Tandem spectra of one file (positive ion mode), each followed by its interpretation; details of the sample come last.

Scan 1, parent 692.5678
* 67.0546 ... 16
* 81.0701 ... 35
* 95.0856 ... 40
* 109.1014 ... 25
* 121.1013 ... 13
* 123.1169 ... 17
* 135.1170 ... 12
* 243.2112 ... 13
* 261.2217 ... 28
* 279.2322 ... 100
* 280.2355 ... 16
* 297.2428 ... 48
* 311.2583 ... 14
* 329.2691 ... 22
Tentative composition C38H78NO9+. RT 5.8 min.
Peaks: 67.0546 = C5H7+; 81.0701 = C6H9+; 95.0856 = C7H11+; 109.1014 = C8H13+; 123.1169 = C9H15+; 243.2112 = C18H27+; 261.2217 = C18H29O+; 279.2322 = C18H31O2+; 297.2428 = C18H33O3+; 311.2583 = C19H35O3+; 329.2691 = C19H37O4+

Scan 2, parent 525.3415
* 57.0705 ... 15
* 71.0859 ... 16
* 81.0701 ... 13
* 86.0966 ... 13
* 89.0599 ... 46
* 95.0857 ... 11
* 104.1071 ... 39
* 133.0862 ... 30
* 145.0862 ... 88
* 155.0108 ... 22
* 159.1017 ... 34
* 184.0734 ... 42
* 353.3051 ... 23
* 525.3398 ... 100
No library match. No confident formula. Low-mass fragments fit 159.1017 C8H15O3+, 145.0862 C7H13O3+, 104.1071 C5H14NO+, 95.0857 C7H11+, 89.0599 C4H9O2+, 86.0966 C5H12N+, 81.0701 C6H9+, 71.0859 C5H11+. Possible markers: 104.1071 (choline), 89.0599 (polyethylene glycol unit). RT 6.0 min.

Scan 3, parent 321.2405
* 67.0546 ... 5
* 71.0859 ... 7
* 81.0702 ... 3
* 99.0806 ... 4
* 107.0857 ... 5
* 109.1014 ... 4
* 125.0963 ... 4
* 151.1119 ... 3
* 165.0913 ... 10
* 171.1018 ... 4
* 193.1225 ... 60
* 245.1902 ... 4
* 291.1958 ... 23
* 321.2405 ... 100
Tentative composition C18H34NaO3+. RT 6.0 min.

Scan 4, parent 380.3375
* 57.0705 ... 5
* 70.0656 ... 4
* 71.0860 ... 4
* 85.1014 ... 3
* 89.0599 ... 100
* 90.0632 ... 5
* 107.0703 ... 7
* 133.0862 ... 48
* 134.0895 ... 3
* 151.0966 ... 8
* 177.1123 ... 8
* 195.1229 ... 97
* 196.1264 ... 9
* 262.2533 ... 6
[M+NH4]+ of C20H42O5; a weak lead is 3,6,9,12-Tetraoxatetracosan-1-ol, CCCCCCCCCCCCOCCOCCOCCOCCO or something close to it. Class: Organooxygen compounds. RT 5.9 min.
Peaks: 57.0705 = C4H9+; 71.0860 = C5H11+; 107.0703 = C4H11O3+; 151.0966 = C6H15O4+; 195.1229 = C8H19O5+ (C12H27N lost); 262.2533 = C18H32N+ (C2H14O5 lost)
Structure candidates for C20H42O5 [M+NH4]+, most likely first: 3,6,9,12-Tetraoxatetracosan-1-ol, CCCCCCCCCCCCOCCOCCOCCOCCO 0.69; 2-[2-[2-(2-dodecan-2-yloxyethoxy)ethoxy]ethoxy]ethanol, CCCCCCCCCCC(C)OCCOCCOCCOCCO 0.09; 2-[2-[2-(2-dodecan-3-yloxyethoxy)ethoxy]ethoxy]ethanol, CCCCCCCCCC(CC)OCCOCCOCCOCCO 0.06; other 0.16

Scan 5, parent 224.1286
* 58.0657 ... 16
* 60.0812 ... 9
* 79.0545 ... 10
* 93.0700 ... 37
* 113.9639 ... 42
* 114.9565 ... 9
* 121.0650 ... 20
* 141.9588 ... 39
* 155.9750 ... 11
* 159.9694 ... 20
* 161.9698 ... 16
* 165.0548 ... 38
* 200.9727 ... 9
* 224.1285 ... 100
Composition C12H18NO3+; not identified further. RT 6.0 min.

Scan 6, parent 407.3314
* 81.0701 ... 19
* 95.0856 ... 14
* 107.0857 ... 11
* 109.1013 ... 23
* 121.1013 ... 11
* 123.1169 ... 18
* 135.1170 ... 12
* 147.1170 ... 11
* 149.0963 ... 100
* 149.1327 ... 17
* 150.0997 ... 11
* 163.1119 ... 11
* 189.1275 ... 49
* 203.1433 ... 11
Tentative composition C29H43O+. Another ion of the same compound would help confirm this. RT 5.9 min.
Peaks: 81.0701 = C6H9+; 95.0856 = C7H11+; 107.0857 = C8H11+; 109.1013 = C8H13+; 123.1169 = C9H15+; 147.1170 = C11H15+; 149.0963 = C10H13O+; 149.1327 = C11H17+; 163.1119 = C11H15O+; 189.1275 = C13H17O+; 203.1433 = C14H19O+

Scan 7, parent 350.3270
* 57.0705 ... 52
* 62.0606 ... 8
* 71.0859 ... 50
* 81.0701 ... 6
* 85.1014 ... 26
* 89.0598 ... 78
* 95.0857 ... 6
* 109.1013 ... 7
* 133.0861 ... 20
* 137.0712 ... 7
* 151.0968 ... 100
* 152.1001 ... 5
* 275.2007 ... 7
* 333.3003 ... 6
[M+NH4]+ of C19H40O4; a weak lead is 2-[2-(2-tridecoxyethoxy)ethoxy]ethanol, CCCCCCCCCCCCCOCCOCCOCCO or something close to it. RT 6.0 min.
Peaks: 57.0705 = C4H9+; 71.0859 = C5H11+; 81.0701 = C6H9+; 85.1014 = C6H13+; 95.0857 = C7H11+; 109.1013 = C8H13+; 151.0968 = C6H15O4+ (C13H29N lost); 333.3003 = C19H41O4+ (NH3 lost)
Structure candidates for C19H40O4 [M+NH4]+, most likely first: 2-[2-(2-tridecoxyethoxy)ethoxy]ethanol, CCCCCCCCCCCCCOCCOCCOCCO 0.56; 2-[2-[2-(11-methyldodecoxy)ethoxy]ethoxy]ethanol, CC(C)CCCCCCCCCCOCCOCCOCCO 0.07; other 0.37

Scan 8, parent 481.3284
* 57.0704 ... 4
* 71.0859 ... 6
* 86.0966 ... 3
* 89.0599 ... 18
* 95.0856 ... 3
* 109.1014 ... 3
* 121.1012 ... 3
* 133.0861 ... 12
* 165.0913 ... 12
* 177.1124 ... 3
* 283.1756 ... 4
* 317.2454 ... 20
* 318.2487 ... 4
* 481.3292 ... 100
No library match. No confident formula. Low-mass fragments fit 165.0913 C10H13O2+, 109.1014 C8H13+, 95.0856 C7H11+, 89.0599 C4H9O2+, 86.0966 C5H12N+, 71.0859 C5H11+, 57.0704 C4H9+. Possible markers: 89.0599 (polyethylene glycol unit). RT 6.0 min.

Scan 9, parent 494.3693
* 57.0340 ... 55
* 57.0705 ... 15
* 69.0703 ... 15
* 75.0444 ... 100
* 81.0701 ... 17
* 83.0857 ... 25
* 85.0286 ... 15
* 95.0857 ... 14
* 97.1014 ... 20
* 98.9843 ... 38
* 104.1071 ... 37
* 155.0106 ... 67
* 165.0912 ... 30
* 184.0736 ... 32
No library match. No confident formula. Low-mass fragments fit 165.0912 C10H13O2+, 104.1071 C5H14NO+, 97.1014 C7H13+, 95.0857 C7H11+, 85.0286 C4H5O2+, 83.0857 C6H11+, 81.0701 C6H9+, 75.0444 C3H7O2+, 69.0703 C5H9+, 57.0340 C3H5O+. Possible markers: 104.1071 (choline). RT 5.9 min.

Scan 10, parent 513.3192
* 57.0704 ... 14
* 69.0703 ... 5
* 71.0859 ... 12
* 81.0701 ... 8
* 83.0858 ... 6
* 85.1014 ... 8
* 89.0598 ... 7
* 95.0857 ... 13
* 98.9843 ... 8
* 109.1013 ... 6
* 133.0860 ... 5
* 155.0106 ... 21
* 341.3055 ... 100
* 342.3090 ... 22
Likely the lipid LPG 18:0 (C24H49O9P, [M+H]+). RT 6.0 min.
Peaks: 57.0704 = C4H9+; 69.0703 = C5H9+; 71.0859 = C5H11+; 81.0701 = C6H9+; 83.0858 = C6H11+; 85.1014 = C6H13+; 89.0598 = C4H9O2+; 95.0857 = C7H11+; 98.9843 = H4O4P+; 109.1013 = C8H13+; 155.0106 = C3H8O5P+; 341.3055 = C21H41O3+ (C3H9O6P lost)

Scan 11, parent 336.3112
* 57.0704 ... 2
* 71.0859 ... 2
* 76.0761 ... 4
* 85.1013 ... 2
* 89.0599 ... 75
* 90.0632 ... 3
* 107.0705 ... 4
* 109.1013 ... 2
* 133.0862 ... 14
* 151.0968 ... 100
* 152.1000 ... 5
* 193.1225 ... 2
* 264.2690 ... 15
Likely Triethylene Glycol Monododecyl Ether, CCCCCCCCCCCCOCCOCCOCCO or a close isomer (C18H38O4, [M+NH4]+). Class: Organooxygen compounds. RT 5.9 min.
Peaks: 107.0705 = C4H11O3+; 151.0968 = C6H15O4+ (C12H27N lost); 264.2690 = C18H34N+ (H8O4 lost)
Structure candidates for C18H38O4 [M+NH4]+, most likely first: Triethylene Glycol Monododecyl Ether, CCCCCCCCCCCCOCCOCCOCCO 0.50; other 0.50

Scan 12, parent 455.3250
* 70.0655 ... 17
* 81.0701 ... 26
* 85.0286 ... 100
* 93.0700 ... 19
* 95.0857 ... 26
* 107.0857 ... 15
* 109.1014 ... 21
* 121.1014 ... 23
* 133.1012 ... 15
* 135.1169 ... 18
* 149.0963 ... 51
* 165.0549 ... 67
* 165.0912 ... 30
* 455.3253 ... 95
Likely formula C26H44N2O3 ([M+Na]+, ion C26H44N2NaO3+). Another ion of the same compound would help confirm this. RT 5.9 min.
Peaks: 70.0655 = C4H8N+; 81.0701 = C6H9+; 85.0286 = C4H5O2+; 93.0700 = C7H9+; 95.0857 = C7H11+; 107.0857 = C8H11+; 109.1014 = C8H13+; 149.0963 = C10H13O+; 165.0549 = C9H9O3+; 165.0912 = C10H13O2+; 455.3253 = C26H44N2NaO3+ precursor

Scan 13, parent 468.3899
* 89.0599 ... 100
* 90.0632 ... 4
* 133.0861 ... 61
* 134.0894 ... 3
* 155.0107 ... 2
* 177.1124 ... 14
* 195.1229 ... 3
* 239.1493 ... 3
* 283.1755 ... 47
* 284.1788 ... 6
Likely formula C24H50O7 ([M+NH4]+, ion C24H54NO7+). Class: Organooxygen compounds. RT 5.8 min.
Peaks: 283.1755 = C12H27O7+ (C12H27N lost)
Structure candidates for C24H50O7 [M+NH4]+, most likely first: Hexaethylene glycol monododecyl ether, CCCCCCCCCCCCOCCOCCOCCOCCOCCOCCO 0.15; CCCCCCCCCCC(C)OCCOCCOCCOCCOCCOCCO (in silico) 0.05; CCCCCCCC(CCCC)OCCOCCOCCOCCOCCOCCO 0.04; other 0.76

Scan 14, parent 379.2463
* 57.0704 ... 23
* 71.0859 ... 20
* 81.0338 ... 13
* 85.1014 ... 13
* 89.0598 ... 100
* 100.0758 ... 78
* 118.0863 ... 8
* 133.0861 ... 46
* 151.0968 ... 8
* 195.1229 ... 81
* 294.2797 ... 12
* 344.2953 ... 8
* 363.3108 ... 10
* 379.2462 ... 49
Tentative composition C20H36NaO5+. Another ion of the same compound would help confirm this. RT 5.9 min.
Peaks: 57.0704 = C4H9+; 71.0859 = C5H11+; 81.0338 = C5H5O+; 85.1014 = C6H13+; 151.0968 = C6H15O4+; 195.1229 = C8H19O5+ (C12H17Na lost); 379.2462 = C20H36NaO5+ precursor

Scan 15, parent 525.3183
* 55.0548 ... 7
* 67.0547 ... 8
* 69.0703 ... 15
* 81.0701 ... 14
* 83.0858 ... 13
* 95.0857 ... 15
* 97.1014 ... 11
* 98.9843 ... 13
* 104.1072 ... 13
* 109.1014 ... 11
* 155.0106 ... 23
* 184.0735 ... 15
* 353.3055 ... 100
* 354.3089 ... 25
A weak lead: LPG 19:1, C25H49O9P, [M+H]+. RT 5.8 min.
Peaks: 55.0548 = C4H7+; 67.0547 = C5H7+; 69.0703 = C5H9+; 81.0701 = C6H9+; 83.0858 = C6H11+; 95.0857 = C7H11+; 97.1014 = C7H13+; 98.9843 = H4O4P+; 109.1014 = C8H13+; 155.0106 = C3H8O5P+; 184.0735 = C9H12O4+•; 353.3055 = C22H41O3+ (C3H9O6P lost)

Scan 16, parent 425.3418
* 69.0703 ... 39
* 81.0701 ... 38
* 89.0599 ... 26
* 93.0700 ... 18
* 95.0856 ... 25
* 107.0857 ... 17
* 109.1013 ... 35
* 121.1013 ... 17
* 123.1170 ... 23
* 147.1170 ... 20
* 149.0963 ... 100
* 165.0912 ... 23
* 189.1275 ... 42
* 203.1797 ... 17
[M+H]+ of C29H44O2; a weak lead is alpha-Tocotrienol, CC(C)=CCCC(C)=CCCC(C)=CCCC1(C)CCc2c(C)c(O)c(C)c(C)c2O1 or something close to it. RT 5.9 min.
Peaks: 69.0703 = C5H9+; 81.0701 = C6H9+; 93.0700 = C7H9+; 95.0856 = C7H11+; 107.0857 = C8H11+; 109.1013 = C8H13+; 123.1170 = C9H15+; 147.1170 = C11H15+; 149.0963 = C10H13O+; 165.0912 = C10H13O2+; 189.1275 = C13H17O+; 203.1797 = C15H23+
Structure candidates for C29H44O2 [M+H]+, most likely first: alpha-Tocotrienol, CC(C)=CCCC(C)=CCCC(C)=CCCC1(C)CCc2c(C)c(O)c(C)c(C)c2O1 0.31; CC(=CCCC(C)=CCCC(C)=CCCC1(C)CCc2c(C)cc(C)c(C)c2O1)CO (in silico) 0.06; CC(C)C1=C2C3CCC4C(C)(CCC5C(C)(C)CCCC54C)C3CCC2(C=O)CC1=O 0.03; other 0.60

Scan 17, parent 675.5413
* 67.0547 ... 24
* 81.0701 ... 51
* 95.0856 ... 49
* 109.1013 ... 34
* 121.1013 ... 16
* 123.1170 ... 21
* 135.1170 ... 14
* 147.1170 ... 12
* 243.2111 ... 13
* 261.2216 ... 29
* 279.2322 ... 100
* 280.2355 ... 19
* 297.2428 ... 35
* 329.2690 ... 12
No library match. Tentative formulas, best first: C38H75O9+ (score 0.87, explains 95%). If right, neutral C38H74O9, [M+H]+. Assuming C38H75O9+: fragments: 329.2690 C19H37O4+, 297.2428 C18H33O3+, 279.2322 C18H31O2+, 261.2216 C18H29O+, 243.2111 C18H27+, 147.1170 C11H15+, 123.1170 C9H15+, 109.1013 C8H13+, 95.0856 C7H11+, 81.0701 C6H9+, 67.0547 C5H7+. RT 5.8 min.

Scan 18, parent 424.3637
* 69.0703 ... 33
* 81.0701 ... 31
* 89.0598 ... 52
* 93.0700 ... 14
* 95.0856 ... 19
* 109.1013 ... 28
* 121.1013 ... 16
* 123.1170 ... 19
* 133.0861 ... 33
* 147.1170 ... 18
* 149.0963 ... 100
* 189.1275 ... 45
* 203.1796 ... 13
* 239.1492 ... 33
[M+NH4]+ of C22H46O6; a weak lead is Laureth-5, CCCCCCCCCCCCOCCOCCOCCOCCOCCO or something close to it. RT 5.8 min.
Peaks: 69.0703 = C5H9+; 81.0701 = C6H9+; 93.0700 = C7H9+; 95.0856 = C7H11+; 109.1013 = C8H13+; 123.1170 = C9H15+; 147.1170 = C11H15+; 149.0963 = C10H13O+; 189.1275 = C13H17O+; 203.1796 = C15H23+; 239.1492 = C10H23O6+ (C12H27N lost)
Structure candidates for C22H46O6 [M+NH4]+, most likely first: Laureth-5, CCCCCCCCCCCCOCCOCCOCCOCCOCCO 0.30; CCCCCCCCCCC(C)OCCOCCOCCOCCOCCO 0.11; other 0.59

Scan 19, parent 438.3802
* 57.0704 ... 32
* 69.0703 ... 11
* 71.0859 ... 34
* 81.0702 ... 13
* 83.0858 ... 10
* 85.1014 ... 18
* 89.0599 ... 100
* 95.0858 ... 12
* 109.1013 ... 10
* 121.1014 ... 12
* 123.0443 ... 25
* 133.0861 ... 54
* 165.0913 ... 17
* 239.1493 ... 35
[M+NH4]+ of C23H48O6; a weak lead is 2-[2-[2-[2-(2-tridecoxyethoxy)ethoxy]ethoxy]ethoxy]ethanol, CCCCCCCCCCCCCOCCOCCOCCOCCOCCO or something close to it. Class: Organooxygen compounds. RT 6.0 min.
Peaks: 57.0704 = C4H9+; 69.0703 = C5H9+; 71.0859 = C5H11+; 81.0702 = C6H9+; 83.0858 = C6H11+; 85.1014 = C6H13+; 95.0858 = C7H11+; 109.1013 = C8H13+; 123.0443 = C7H7O2+; 165.0913 = C10H13O2+; 239.1493 = C10H23O6+ (C13H29N lost)
Structure candidates for C23H48O6 [M+NH4]+, most likely first: 2-[2-[2-[2-(2-tridecoxyethoxy)ethoxy]ethoxy]ethoxy]ethanol, CCCCCCCCCCCCCOCCOCCOCCOCCOCCO 0.28; other 0.72

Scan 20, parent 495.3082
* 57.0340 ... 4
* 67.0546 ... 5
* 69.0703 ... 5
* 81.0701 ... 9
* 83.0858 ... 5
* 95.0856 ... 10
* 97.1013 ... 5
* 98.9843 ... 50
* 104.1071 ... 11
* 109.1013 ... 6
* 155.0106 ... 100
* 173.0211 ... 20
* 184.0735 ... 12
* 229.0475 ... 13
Likely formula C24H47O8P ([M+H]+, ion C24H48O8P+). RT 5.8 min.
Peaks: 67.0546 = C5H7+; 69.0703 = C5H9+; 81.0701 = C6H9+; 83.0858 = C6H11+; 95.0856 = C7H11+; 97.1013 = C7H13+; 98.9843 = H4O4P+; 109.1013 = C8H13+; 155.0106 = C3H8O5P+; 173.0211 = C3H10O6P+; 184.0735 = C9H12O4+•; 229.0475 = C6H14O7P+

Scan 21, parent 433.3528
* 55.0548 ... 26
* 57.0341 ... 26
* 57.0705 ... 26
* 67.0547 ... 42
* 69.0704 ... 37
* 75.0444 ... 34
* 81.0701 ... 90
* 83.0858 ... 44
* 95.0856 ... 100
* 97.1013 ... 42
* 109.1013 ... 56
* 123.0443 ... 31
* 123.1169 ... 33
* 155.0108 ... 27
Likely formula C24H48O6 ([M+H]+, ion C24H49O6+). RT 5.8 min.
Peaks: 55.0548 = C4H7+; 57.0341 = C3H5O+; 57.0705 = C4H9+; 67.0547 = C5H7+; 69.0704 = C5H9+; 75.0444 = C3H7O2+; 81.0701 = C6H9+; 83.0858 = C6H11+; 95.0856 = C7H11+; 97.1013 = C7H13+; 109.1013 = C8H13+; 123.0443 = C7H7O2+; 123.1169 = C9H15+

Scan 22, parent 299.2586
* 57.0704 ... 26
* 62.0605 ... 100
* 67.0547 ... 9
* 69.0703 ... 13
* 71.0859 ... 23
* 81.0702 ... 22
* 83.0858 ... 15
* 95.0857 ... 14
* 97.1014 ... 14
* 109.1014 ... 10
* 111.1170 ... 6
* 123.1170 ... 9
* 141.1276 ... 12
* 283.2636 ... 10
Likely formula C18H34O3 ([M+H]+, ion C18H35O3+). Class: Fatty Acyls. RT 6.0 min.
Peaks: 57.0704 = C4H9+; 67.0547 = C5H7+; 69.0703 = C5H9+; 71.0859 = C5H11+; 81.0702 = C6H9+; 83.0858 = C6H11+; 95.0857 = C7H11+; 97.1014 = C7H13+; 109.1014 = C8H13+ (C10H22O3 lost); 111.1170 = C8H15+ (C10H20O3 lost); 123.1170 = C9H15+ (C9H20O3 lost); 141.1276 = C9H17O+ (C9H18O2 lost)
Structure candidates for C18H34O3 [M+H]+, most likely first: 9-Oxooctadecanoic acid, CCCCCCCCCC(=O)CCCCCCCC(=O)O 0.46; 10-Oxooctadecanoic acid, CCCCCCCCC(=O)CCCCCCCCC(=O)O 0.05; FA 18:1+1O, CCCCCCCCC1OC1CCCCCCCC(=O)O 0.04; other 0.45

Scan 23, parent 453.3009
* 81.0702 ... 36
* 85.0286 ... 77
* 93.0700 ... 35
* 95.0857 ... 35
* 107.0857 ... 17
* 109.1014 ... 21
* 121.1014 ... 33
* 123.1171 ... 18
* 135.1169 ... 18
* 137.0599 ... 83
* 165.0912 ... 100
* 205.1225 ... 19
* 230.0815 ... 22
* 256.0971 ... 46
Tentative composition C29H41O4+. RT 6.0 min.
Peaks: 81.0702 = C6H9+; 85.0286 = C4H5O2+; 93.0700 = C7H9+; 95.0857 = C7H11+; 107.0857 = C8H11+; 109.1014 = C8H13+; 123.1171 = C9H15+; 137.0599 = C8H9O2+; 165.0912 = C10H13O2+; 205.1225 = C13H17O2+
Structure candidates for C29H40O4 [M+H]+, most likely first: dihydrocelastrol, Cc1c(O)c(O)cc2c1CC=C1C2(C)CCC2(C)C3CC(C)(C(=O)O)CCC3(C)CCC12C 0.48; other 0.52

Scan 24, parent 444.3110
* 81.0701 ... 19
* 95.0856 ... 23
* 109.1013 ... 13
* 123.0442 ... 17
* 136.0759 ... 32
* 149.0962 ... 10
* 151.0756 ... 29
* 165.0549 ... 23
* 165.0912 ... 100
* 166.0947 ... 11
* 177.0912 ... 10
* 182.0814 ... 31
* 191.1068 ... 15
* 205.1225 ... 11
A weak lead: FA 18:2 amide of tyrosine, C27H41NO4, [M+H]+. RT 5.9 min.
Peaks: 81.0701 = C6H9+; 95.0856 = C7H11+; 109.1013 = C8H13+; 123.0442 = C7H7O2+; 136.0759 = C8H10NO+; 149.0962 = C10H13O+; 151.0756 = C9H11O2+; 165.0549 = C9H9O3+; 165.0912 = C10H13O2+; 177.0912 = C11H13O2+; 182.0814 = C9H12NO3+; 191.1068 = C12H15O2+; 205.1225 = C13H17O2+

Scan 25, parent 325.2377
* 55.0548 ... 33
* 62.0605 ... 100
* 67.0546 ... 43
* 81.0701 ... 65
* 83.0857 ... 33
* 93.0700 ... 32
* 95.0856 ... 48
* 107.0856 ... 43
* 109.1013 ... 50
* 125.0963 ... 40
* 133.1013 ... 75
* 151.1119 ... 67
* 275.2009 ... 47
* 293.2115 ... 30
Likely formula C19H32O4 ([M+H]+, ion C19H33O4+). RT 5.9 min.
Peaks: 55.0548 = C4H7+; 67.0546 = C5H7+; 81.0701 = C6H9+; 83.0857 = C6H11+; 93.0700 = C7H9+; 95.0856 = C7H11+; 107.0856 = C8H11+; 109.1013 = C8H13+; 125.0963 = C8H13O+; 151.1119 = C10H15O+ (C9H18O3 lost); 275.2009 = C18H27O2+ (CH6O2 lost); 293.2115 = C18H29O3+ (CH4O lost)

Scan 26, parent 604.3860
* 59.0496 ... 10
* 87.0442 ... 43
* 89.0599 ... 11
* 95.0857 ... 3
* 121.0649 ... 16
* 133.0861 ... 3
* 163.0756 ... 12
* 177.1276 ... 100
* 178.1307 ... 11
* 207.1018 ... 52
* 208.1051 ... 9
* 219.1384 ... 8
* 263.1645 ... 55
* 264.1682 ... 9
[M+NH4]+ of C34H50O8, probably Cc1cc(CCC(=O)OCCOCCOCCOC(=O)CCc2cc(C)c(O)c(C(C)(C)C)c2)cc(C(C)(C)C)c1O. RT 6.0 min.
Peaks: 59.0496 = C3H7O+; 87.0442 = C4H7O2+; 121.0649 = C8H9O+; 163.0756 = C10H11O2+; 177.1276 = C12H17O+; 207.1018 = C12H15O3+; 219.1384 = C14H19O2+; 263.1645 = C16H23O3+
Structure candidates for C34H50O8 [M+NH4]+, most likely first: Cc1cc(CCC(=O)OCCOCCOCCOC(=O)CCc2cc(C)c(O)c(C(C)(C)C)c2)cc(C(C)(C)C)c1O 0.84; other 0.16

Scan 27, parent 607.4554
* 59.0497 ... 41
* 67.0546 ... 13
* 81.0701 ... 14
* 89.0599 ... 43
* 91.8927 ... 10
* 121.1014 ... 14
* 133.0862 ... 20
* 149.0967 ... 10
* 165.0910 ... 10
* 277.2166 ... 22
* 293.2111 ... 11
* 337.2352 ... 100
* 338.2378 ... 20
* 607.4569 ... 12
Tentative composition C34H64NaO7+. RT 5.9 min.
Peaks: 59.0497 = C3H7O+; 67.0546 = C5H7+; 81.0701 = C6H9+; 149.0967 = C10H13O+; 165.0910 = C10H13O2+; 277.2166 = C18H29O2+; 293.2111 = C18H29O3+; 337.2352 = C18H34NaO4+; 607.4569 = C34H64NaO7+ precursor

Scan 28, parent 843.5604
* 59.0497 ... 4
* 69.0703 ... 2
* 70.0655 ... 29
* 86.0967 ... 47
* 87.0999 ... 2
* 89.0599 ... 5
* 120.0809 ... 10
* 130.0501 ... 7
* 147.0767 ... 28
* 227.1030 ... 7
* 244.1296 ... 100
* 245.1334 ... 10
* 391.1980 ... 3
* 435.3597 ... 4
Tentative composition C45H75N6O9+. RT 5.9 min.
Peaks: 59.0497 = C3H7O+; 70.0655 = C4H8N+; 86.0967 = C5H12N+; 120.0809 = C8H10N+; 130.0501 = C5H8NO3+; 147.0767 = C5H11N2O3+; 227.1030 = C10H15N2O4+; 244.1296 = C10H18N3O4+

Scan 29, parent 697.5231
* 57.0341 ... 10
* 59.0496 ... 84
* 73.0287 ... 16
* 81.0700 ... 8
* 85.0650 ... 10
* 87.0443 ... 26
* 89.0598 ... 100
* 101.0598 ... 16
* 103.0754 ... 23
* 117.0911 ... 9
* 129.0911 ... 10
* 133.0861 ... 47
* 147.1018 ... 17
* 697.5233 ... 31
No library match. Tentative formulas, best first: C38H74NaO9+ (score 0.24, explains 88%). Low-mass fragments fit 147.1018 C7H15O3+, 129.0911 C7H13O2+, 117.0911 C6H13O2+, 103.0754 C5H11O2+, 101.0598 C5H9O2+, 89.0598 C4H9O2+, 87.0443 C4H7O2+, 85.0650 C5H9O+, 81.0700 C6H9+, 73.0287 C3H5O2+, 59.0496 C3H7O+, 57.0341 C3H5O+. Possible markers: 89.0598 (polyethylene glycol unit). RT 5.8 min.

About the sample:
Organism: Mus musculus
Mass spectrometer: Q Exactive
Sample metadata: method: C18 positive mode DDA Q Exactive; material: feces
Project: Maternal Infant Mouse Antibiotics
